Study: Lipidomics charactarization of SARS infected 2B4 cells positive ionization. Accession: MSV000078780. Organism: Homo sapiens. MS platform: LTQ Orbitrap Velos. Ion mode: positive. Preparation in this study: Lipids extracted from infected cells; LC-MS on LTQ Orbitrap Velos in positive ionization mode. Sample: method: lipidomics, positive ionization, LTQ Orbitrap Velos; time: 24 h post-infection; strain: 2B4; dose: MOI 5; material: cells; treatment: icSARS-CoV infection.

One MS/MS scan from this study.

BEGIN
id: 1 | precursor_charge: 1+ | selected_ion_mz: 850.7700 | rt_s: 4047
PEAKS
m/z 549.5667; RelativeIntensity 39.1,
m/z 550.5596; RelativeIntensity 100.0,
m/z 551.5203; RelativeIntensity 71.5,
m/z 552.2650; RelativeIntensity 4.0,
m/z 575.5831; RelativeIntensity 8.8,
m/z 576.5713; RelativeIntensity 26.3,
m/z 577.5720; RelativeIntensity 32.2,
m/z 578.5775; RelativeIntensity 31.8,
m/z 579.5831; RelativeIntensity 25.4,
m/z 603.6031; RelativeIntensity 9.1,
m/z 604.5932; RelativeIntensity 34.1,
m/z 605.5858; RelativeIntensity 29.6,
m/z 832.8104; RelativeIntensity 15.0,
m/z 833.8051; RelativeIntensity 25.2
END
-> Ion formula probably C53H102NO6+. What was isolated is the M+2 isotope of that ion.
